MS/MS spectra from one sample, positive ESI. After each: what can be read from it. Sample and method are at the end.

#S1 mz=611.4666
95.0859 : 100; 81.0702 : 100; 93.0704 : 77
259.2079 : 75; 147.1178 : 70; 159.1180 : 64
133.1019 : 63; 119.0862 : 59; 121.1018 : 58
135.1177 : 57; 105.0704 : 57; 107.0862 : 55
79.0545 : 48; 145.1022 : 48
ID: The ion is C39H63O5+. A better scan would help confirm this. Estimated probability 0.97. Eluted at 948 s.
Assigned peaks: 79.0545 C6H7+; 81.0702 C6H9+; 93.0704 C7H9+; 95.0859 C7H11+; 105.0704 C8H9+; 107.0862 C8H11+; 119.0862 C9H11+; 121.1018 C9H13+; 133.1019 C10H13+; 135.1177 C10H15+

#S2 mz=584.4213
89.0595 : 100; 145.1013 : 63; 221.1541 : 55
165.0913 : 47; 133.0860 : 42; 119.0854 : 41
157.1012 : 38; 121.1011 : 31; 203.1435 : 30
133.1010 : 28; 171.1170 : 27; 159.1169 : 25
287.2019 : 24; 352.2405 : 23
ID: Fragments with one fitting formula: 171.1170 C13H15+, 165.0913 C10H13O2+, 159.1169 C12H15+, 157.1012 C12H13+, 145.1013 C11H13+, 133.1010 C10H13+, 133.0860 C6H13O3+, 121.1011 C9H13+, 119.0854 C9H11+, 89.0595 C4H9O2+. Eluted at 948 s.

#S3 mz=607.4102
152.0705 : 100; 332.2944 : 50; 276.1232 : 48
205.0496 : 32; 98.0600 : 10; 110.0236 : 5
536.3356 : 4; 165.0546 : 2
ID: Ion formula probably C40H56NaO3+. Another ion of the same compound would help confirm this. Some main peaks are unassigned, so the spectrum may be mixed. Eluted at 949 s.

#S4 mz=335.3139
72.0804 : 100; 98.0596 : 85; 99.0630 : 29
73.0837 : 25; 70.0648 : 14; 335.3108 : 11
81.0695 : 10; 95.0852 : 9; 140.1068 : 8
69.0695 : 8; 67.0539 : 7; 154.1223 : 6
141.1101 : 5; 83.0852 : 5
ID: Fragments with one fitting formula: 98.0596 C5H8NO+, 95.0852 C7H11+, 81.0695 C6H9+, 72.0804 C4H10N+, 70.0648 C4H8N+, 69.0695 C5H9+, 67.0539 C5H7+. Eluted at 950 s.

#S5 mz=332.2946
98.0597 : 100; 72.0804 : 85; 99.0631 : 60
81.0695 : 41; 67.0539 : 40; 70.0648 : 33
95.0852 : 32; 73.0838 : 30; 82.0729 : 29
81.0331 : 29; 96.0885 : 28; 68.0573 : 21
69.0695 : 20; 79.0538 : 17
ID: Ion C22H38NO+, likely [M+H]+ of C22H37NO; structure open. Estimated probability 0.87. Eluted at 937 s.
Assigned peaks: 67.0539 C5H7+; 69.0695 C5H9+; 70.0648 C4H8N+; 72.0804 C4H10N+; 79.0538 C6H7+; 81.0331 C5H5O+; 81.0695 C6H9+; 95.0852 C7H11+; 98.0597 C5H8NO+

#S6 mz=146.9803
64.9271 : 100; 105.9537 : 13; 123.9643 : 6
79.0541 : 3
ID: Reads as inorganic or metal-containing ion. A better scan would help confirm this. Estimated probability 0.78. Eluted at 936 s.

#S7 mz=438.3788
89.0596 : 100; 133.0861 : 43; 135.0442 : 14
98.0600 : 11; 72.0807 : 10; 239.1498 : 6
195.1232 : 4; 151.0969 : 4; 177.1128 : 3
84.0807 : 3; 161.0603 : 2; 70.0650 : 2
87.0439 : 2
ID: Fragments with one fitting formula: 133.0861 C6H13O3+, 98.0600 C5H8NO+, 89.0596 C4H9O2+, 72.0807 C4H10N+. Eluted at 947 s.

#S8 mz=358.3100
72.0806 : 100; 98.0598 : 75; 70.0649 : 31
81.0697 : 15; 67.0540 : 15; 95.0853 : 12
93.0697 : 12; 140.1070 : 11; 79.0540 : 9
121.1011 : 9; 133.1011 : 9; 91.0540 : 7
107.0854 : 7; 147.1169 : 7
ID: Likely the lipid FA 20:4 amide of pyrrolidine (C24H39NO, [M+H]+). Estimated probability 0.78. Eluted at 941 s.
Assigned peaks: 67.0540 C5H7+; 70.0649 C4H8N+; 72.0806 C4H10N+; 79.0540 C6H7+; 81.0697 C6H9+; 91.0540 C7H7+; 93.0697 C7H9+; 95.0853 C7H11+; 98.0598 C5H8NO+; 107.0854 C8H11+; 121.1011 C9H13+; 133.1011 C10H13+; 140.1070 C8H14NO+; 147.1169 C11H15+

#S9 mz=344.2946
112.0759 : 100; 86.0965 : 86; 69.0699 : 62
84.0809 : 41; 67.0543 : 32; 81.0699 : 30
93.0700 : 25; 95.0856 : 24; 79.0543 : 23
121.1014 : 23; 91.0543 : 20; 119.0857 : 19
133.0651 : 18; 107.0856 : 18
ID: Tentatively the lipid FA 18:4 amide of piperidine (C23H37NO, [M+H]+). Estimated probability 0.56. Eluted at 935 s.
Assigned peaks: 67.0543 C5H7+; 69.0699 C5H9+; 79.0543 C6H7+; 81.0699 C6H9+; 84.0809 C5H10N+; 86.0965 C5H12N+; 91.0543 C7H7+; 93.0700 C7H9+; 95.0856 C7H11+; 107.0856 C8H11+; 112.0759 C6H10NO+; 119.0857 C9H11+; 121.1014 C9H13+; 133.0651 C9H9O+

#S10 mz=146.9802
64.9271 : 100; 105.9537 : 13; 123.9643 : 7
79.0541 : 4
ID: Reads as inorganic or metal-containing ion. A better scan would help confirm this. Estimated probability 0.68. Eluted at 943 s.

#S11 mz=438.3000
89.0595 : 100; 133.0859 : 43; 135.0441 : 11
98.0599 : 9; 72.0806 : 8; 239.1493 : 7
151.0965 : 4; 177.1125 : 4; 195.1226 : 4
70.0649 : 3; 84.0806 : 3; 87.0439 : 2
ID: Ion formula probably C28H40NO3+. Estimated probability 0.62. Eluted at 947 s.
Assigned peaks: 72.0806 C4H10N+; 98.0599 C5H8NO+; 135.0441 C8H7O2+

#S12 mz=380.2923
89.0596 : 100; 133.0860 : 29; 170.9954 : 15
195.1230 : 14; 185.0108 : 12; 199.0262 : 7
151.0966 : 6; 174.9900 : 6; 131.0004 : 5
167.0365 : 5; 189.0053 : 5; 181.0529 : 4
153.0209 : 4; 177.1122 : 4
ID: The ion is C24H39NNaO+. Another ion of the same compound would help confirm this. Some main peaks are unassigned, so the spectrum may be mixed. Eluted at 947 s.

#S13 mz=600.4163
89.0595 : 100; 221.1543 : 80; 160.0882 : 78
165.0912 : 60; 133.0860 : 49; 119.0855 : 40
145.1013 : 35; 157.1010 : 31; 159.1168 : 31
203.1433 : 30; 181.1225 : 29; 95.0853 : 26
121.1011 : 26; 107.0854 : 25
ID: Fragments with one fitting formula: 165.0912 C10H13O2+, 159.1168 C12H15+, 157.1010 C12H13+, 145.1013 C11H13+, 133.0860 C6H13O3+, 121.1011 C9H13+, 119.0855 C9H11+, 107.0854 C8H11+, 95.0853 C7H11+, 89.0595 C4H9O2+. Eluted at 945 s.

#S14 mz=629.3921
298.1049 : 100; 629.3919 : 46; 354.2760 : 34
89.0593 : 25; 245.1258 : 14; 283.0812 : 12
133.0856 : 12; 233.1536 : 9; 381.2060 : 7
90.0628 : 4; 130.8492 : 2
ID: Fragments with one fitting formula: 133.0856 C6H13O3+, 89.0593 C4H9O2+. Eluted at 940 s.

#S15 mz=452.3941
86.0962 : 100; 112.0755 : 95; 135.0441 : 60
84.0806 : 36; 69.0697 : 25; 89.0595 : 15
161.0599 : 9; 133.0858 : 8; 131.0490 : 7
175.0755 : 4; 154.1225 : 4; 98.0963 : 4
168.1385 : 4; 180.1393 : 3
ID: Fragments with one fitting formula: 133.0858 C6H13O3+, 112.0755 C6H10NO+, 89.0595 C4H9O2+, 86.0962 C5H12N+, 84.0806 C5H10N+, 69.0697 C5H9+. Eluted at 946 s.

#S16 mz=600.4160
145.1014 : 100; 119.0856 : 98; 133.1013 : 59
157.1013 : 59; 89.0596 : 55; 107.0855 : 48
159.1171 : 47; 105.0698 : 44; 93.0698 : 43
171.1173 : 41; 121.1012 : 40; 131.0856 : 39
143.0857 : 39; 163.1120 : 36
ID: Fragments with one fitting formula: 171.1173 C13H15+, 163.1120 C11H15O+, 159.1171 C12H15+, 157.1013 C12H13+, 145.1014 C11H13+, 143.0857 C11H11+, 133.1013 C10H13+, 131.0856 C10H11+, 121.1012 C9H13+, 119.0856 C9H11+, 107.0855 C8H11+, 105.0698 C8H9+, 93.0698 C7H9+, 89.0596 C4H9O2+. Eluted at 941 s.

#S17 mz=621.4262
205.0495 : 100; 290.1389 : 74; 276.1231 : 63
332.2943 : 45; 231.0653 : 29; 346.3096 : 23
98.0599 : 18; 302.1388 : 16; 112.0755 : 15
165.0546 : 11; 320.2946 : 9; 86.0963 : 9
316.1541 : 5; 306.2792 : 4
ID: Fragments with one fitting formula: 112.0755 C6H10NO+, 98.0599 C5H8NO+, 86.0963 C5H12N+. Formula candidates: C38H57N2O5+ (score 0.35, explains 100%). Eluted at 934 s.

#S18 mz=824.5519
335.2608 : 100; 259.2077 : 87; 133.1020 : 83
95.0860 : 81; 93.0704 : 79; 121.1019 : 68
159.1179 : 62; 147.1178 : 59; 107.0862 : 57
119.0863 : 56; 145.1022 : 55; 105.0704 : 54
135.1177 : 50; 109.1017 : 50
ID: Fragments with one fitting formula: 109.1017 C8H13+, 105.0704 C8H9+, 95.0860 C7H11+, 93.0704 C7H9+. Eluted at 943 s.

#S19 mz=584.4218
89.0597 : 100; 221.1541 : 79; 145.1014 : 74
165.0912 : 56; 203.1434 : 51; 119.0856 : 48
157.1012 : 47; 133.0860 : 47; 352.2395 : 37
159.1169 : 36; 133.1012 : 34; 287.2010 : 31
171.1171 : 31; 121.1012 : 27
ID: Fragments with one fitting formula: 171.1171 C13H15+, 165.0912 C10H13O2+, 159.1169 C12H15+, 157.1012 C12H13+, 145.1014 C11H13+, 133.1012 C10H13+, 133.0860 C6H13O3+, 121.1012 C9H13+, 119.0856 C9H11+, 89.0597 C4H9O2+. Eluted at 944 s.

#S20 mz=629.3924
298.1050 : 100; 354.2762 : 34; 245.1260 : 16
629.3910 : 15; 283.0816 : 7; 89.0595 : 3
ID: Formula candidates: C37H54N2NaO5+ (score 0.08, explains 100%). Eluted at 948 s.

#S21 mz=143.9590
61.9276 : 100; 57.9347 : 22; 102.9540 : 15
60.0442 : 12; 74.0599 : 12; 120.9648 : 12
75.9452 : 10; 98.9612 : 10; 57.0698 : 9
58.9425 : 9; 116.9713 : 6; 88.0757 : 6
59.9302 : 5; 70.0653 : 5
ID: Reads as inorganic or metal-containing ion. Estimated probability 0.80. Eluted at 937 s.

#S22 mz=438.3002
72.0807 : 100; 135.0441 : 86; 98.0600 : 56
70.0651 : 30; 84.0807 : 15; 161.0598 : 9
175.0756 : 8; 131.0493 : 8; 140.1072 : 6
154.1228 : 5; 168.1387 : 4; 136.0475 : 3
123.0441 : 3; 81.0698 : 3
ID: Ion formula probably C26H41NNaO3+. Another ion of the same compound would help confirm this. Estimated probability 0.79. Eluted at 938 s.
Assigned peaks: 70.0651 C4H8N+; 72.0807 C4H10N+; 84.0807 C5H10N+; 98.0600 C5H8NO+; 131.0493 C9H7O+; 135.0441 C8H7O2+; 140.1072 C8H14NO+; 154.1228 C9H16NO+; 161.0598 C10H9O2+; 168.1387 C10H18NO+; 175.0756 C11H11O2+

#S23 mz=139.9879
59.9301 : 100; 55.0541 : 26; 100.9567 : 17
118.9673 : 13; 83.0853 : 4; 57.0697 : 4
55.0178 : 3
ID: Reads as inorganic or metal-containing ion. A better scan would help confirm this. Estimated probability 0.77. Eluted at 943 s.

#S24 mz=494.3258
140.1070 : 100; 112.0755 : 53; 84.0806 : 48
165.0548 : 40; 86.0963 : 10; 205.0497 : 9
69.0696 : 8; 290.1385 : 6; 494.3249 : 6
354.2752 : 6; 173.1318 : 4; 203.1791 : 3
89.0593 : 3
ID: Ion C29H45NNaO4+, likely [M+Na]+ of C29H45NO4; structure open. Class: Benzodioxoles. Another ion of the same compound would help confirm this. Estimated probability 0.88. Eluted at 935 s.
Assigned peaks: 69.0696 C5H9+; 84.0806 C5H10N+; 86.0963 C5H12N+; 112.0755 C6H10NO+; 140.1070 C8H14NO+; 165.0548 C9H9O3+; 173.1318 C13H17+; 205.0497 C11H9O4+; 290.1385 C16H20NO4+; 354.2752 C22H37NNaO+; 494.3249 C29H45NNaO4+ precursor

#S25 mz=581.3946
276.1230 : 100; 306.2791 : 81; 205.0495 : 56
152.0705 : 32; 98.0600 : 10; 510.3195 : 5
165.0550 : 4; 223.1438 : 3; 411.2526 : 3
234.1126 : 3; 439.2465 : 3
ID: Ion C35H53N2O5+, likely [M+H]+ of C35H52N2O5; structure open. Estimated probability 0.81. Eluted at 942 s.
Assigned peaks: 98.0600 C5H8NO+; 152.0705 C8H10NO2+; 205.0495 C11H9O4+; 276.1230 C15H18NO4+; 306.2791 C20H36NO+; 510.3195 C31H44NO5+

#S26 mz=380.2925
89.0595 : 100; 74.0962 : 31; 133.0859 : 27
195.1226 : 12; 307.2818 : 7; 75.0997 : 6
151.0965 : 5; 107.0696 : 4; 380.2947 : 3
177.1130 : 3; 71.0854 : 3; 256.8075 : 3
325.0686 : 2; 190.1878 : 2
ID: The ion is C24H39NNaO+. Another ion of the same compound would help confirm this. Some main peaks are unassigned, so the spectrum may be mixed. Eluted at 941 s.

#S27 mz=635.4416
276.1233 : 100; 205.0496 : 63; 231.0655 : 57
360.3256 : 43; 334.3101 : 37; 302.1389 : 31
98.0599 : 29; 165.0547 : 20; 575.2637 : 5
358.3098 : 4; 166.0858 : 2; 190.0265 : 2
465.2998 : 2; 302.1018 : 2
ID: Ion formula probably C39H59N2O5+. Estimated probability 0.66. Eluted at 950 s.
Assigned peaks: 98.0599 C5H8NO+; 165.0547 C9H9O3+; 205.0496 C11H9O4+; 231.0655 C13H11O4+; 276.1233 C15H18NO4+; 302.1389 C17H20NO4+; 334.3101 C22H40NO+; 360.3256 C24H42NO+

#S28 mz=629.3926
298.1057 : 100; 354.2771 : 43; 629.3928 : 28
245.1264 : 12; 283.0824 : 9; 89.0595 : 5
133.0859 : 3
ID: Formula candidates: C37H54N2NaO5+ (score 0.11, explains 100%). Eluted at 934 s.

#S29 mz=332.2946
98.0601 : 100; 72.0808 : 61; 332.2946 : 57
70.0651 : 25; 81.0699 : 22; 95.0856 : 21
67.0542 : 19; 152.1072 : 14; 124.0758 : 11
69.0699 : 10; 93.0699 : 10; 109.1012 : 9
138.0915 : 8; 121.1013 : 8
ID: Ion C22H38NO+, likely [M+H]+ of C22H37NO; structure open. Estimated probability 0.93. Eluted at 949 s.
Assigned peaks: 67.0542 C5H7+; 69.0699 C5H9+; 70.0651 C4H8N+; 72.0808 C4H10N+; 81.0699 C6H9+; 93.0699 C7H9+; 95.0856 C7H11+; 98.0601 C5H8NO+; 109.1012 C8H13+; 121.1013 C9H13+; 124.0758 C7H10NO+; 138.0915 C8H12NO+; 152.1072 C9H14NO+; 332.2946 C22H38NO+ precursor

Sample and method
Sample origin: Piper
Acquired on: Orbitrap ID-X
Preparation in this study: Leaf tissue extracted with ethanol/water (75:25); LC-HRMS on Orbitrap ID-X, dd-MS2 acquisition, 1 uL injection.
Extract: ethanol/water 75:25
Method: LC-HRMS Orbitrap ID-X, dd-MS2, 1 uL injection
Material: leaf
Title: Piper Plants LC-HRMS Screening
